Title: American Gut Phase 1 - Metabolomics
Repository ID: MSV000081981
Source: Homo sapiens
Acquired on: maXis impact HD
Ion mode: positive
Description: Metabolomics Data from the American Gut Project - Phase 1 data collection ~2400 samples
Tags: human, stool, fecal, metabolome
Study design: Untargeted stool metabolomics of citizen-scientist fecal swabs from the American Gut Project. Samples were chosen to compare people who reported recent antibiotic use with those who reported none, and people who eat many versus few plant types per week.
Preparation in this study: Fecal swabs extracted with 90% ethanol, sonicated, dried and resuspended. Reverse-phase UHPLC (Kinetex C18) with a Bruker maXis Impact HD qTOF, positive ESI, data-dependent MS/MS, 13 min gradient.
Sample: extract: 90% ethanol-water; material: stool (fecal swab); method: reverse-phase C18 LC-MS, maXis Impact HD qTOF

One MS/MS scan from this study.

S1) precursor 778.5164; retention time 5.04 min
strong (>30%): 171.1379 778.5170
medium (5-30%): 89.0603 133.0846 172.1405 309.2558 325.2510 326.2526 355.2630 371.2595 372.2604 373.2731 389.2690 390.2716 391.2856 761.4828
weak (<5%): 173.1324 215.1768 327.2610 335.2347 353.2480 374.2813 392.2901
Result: Tentatively CCCCCCCC(=O)OCCOCCOCCOCCOCCOCCOCCOCCOCCOCCOCCOCCOCCOCCO (C36H72O16, [M+NH4]+). Class: Fatty Acyls. A better scan would help confirm this.
Peak formulas, by exact mass: 89.0603 C4H9O2+ | 171.1379 C10H19O2+ | 325.2510 C23H33O+ | 355.2630 C24H35O2+ | 371.2595 C27H33N+• | 373.2731 C24H37O3+ | 389.2690 C24H37O4+ | 391.2856 C27H37NO+• | 778.5170 C36H76NO16+ precursor
Ranked candidates for C36H72O16 [M+NH4]+: CCCCCCCC(=O)OCCOCCOCCOCCOCCOCCOCCOCCOCCOCCOCCOCCOCCOCCO: 0.67 | CCCCC(CC)C(=O)OCCOCCOCCOCCOCCOCCOCCOCCOCCOCCOCCOCCOCCOCCO: 0.03 | other: 0.30
